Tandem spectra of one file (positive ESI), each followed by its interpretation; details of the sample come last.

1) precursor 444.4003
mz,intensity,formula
57.0730,3,
88.1120,10,
89.0601,6,
102.1286,15,
121.0643,11,C8H9O+
121.1014,3,
133.0860,8,
139.1128,10,C9H15O+
165.0932,10,
177.1139,3,
185.1176,62,C10H17O3+
209.1154,5,
227.1283,3,
233.1906,7,C16H25O+
277.2149,7,
297.2423,7,
315.1800,69,
315.2516,11,C18H35O4+
324.2317,6,
427.3060,100,
427.3790,65,C26H51O4+ (loss of NH3)
444.3999,28,
-> Likely formula C26H50O4 ([M+NH4]+, ion C26H54NO4+). Likely class: Fatty Acyls. Estimated probability 0.99. Eluted at 16.0 min.
Candidates for C26H50O4 [M+NH4]+, with the chance of each: Dioctyl sebacate, CCCCCCCCOC(=O)CCCCCCCCC(=O)OCCCCCCCC (0.30) | bis(6-methylheptyl) decanedioate, CC(C)CCCCCOC(=O)CCCCCCCCC(=O)OCCCCCC(C)C (0.07) | not listed (0.63)

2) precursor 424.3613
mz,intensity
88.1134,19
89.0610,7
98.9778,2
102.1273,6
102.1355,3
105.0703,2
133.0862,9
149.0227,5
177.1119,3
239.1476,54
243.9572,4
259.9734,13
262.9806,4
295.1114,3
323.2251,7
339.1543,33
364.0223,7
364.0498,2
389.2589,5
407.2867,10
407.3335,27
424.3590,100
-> Losses from the precursor: NH3 to 407.3335. By mass alone: 102.1273 C6H16N+, 89.0610 C4H9O2+, 88.1134 C5H14N+. No confident formula. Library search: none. Eluted at 16.2 min.

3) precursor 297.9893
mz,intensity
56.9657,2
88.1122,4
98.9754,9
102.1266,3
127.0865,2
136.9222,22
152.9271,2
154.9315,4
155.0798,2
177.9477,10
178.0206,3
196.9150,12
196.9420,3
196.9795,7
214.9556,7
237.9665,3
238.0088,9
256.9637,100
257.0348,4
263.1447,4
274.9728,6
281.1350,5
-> Likely inorganic or metal-containing ion. Estimated probability 0.80. Eluted at 18.3 min.

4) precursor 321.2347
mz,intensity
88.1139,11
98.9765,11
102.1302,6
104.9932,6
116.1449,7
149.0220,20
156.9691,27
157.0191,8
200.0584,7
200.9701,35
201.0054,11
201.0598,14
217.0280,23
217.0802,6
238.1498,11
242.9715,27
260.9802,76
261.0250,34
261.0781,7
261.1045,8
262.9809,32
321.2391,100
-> By mass alone: 116.1449 C7H18N+. No confident formula. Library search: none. Eluted at 16.5 min.

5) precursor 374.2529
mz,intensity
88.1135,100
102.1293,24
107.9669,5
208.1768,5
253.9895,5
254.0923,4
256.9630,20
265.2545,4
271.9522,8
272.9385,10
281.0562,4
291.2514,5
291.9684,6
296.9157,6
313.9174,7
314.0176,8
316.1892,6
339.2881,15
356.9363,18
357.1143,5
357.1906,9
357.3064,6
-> By mass alone: 102.1293 C6H16N+, 88.1135 C5H14N+. No confident formula. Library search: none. Eluted at 16.7 min.

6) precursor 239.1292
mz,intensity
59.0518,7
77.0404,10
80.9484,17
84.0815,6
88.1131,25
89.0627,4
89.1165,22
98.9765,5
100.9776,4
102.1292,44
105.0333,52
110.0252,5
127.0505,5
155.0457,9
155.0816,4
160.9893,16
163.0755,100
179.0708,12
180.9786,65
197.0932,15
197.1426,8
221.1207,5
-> By mass alone: 102.1292 C6H16N+, 88.1131 C5H14N+, 84.0815 C5H10N+. No confident formula. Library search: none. Eluted at 17.2 min.

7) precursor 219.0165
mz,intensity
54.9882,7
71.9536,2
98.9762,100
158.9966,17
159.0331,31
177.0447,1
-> Likely calcium adduct ion: CaC4H9N3O5+. Estimated probability 0.62. Eluted at 18.2 min.

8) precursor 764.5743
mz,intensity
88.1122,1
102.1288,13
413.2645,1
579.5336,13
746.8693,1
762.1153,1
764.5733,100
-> By mass alone: 102.1288 C6H16N+, 88.1122 C5H14N+. No confident formula. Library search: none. Eluted at 17.3 min.

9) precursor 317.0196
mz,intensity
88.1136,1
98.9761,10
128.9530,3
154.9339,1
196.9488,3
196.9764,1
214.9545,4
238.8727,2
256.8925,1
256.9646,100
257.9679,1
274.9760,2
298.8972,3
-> Candidate ion formulas, none certain: C7H14N2O8PS+ (score 0.24, explains 76%). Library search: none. Eluted at 17.8 min.

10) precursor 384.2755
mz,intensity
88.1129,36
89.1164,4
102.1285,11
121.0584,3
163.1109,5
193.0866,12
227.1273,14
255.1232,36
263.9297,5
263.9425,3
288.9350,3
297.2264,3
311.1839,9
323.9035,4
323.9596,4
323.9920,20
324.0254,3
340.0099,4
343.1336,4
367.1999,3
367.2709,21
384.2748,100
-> By mass alone: 102.1285 C6H16N+, 88.1129 C5H14N+. Candidate ion formulas, none certain: C21H38NO5+ (score 0.38, explains 56%). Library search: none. Eluted at 16.8 min.

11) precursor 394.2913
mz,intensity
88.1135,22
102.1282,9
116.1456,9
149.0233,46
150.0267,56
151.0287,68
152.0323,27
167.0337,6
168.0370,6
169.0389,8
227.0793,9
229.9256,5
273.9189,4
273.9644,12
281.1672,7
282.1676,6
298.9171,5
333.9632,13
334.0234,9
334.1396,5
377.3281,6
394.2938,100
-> By mass alone: 102.1282 C6H16N+, 88.1135 C5H14N+. No confident formula. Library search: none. Eluted at 17.5 min.

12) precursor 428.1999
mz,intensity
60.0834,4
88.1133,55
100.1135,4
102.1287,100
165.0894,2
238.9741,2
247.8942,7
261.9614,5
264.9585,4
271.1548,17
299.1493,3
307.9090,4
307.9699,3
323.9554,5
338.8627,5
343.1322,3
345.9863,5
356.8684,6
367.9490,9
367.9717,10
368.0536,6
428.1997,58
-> By mass alone: 102.1287 C6H16N+, 88.1133 C5H14N+. Candidate ion formulas, none certain: C23H30N3O3S+ (score 0.10, explains 46%). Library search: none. Eluted at 16.8 min.

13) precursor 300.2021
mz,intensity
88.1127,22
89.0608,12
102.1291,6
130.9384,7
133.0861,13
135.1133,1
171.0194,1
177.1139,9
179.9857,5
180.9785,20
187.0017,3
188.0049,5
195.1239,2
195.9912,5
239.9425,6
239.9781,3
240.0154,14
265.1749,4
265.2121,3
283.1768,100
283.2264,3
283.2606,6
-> Losses from the precursor: NH3 to 283.1768. By mass alone: 102.1291 C6H16N+, 89.0608 C4H9O2+, 88.1127 C5H14N+. No confident formula. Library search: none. Eluted at 15.9 min.

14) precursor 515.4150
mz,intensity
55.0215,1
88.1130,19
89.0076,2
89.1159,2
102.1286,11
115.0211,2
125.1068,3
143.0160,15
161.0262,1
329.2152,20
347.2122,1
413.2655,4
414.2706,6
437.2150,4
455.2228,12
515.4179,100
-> By mass alone: 102.1286 C6H16N+, 88.1130 C5H14N+. No confident formula. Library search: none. Eluted at 13.8 min.

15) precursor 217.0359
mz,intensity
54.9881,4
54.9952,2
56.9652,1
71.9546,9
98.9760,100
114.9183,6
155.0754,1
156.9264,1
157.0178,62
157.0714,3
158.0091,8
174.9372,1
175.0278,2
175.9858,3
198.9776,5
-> Candidate ion formulas, none certain: C8H10ClN2O3+ (score 0.12, explains 47%). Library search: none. Eluted at 18.0 min.

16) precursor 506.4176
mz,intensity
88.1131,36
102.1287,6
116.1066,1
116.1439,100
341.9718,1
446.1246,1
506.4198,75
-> Candidate ion formulas, none certain: C31H56NO4+ (score 0.63, explains 90%). If C31H56NO4+: fragments: 116.1439 C7H18N+, 102.1287 C6H16N+, 88.1131 C5H14N+. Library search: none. Eluted at 14.2 min.

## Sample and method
Sample metadata: material: lipid standards; run type: standard
Study: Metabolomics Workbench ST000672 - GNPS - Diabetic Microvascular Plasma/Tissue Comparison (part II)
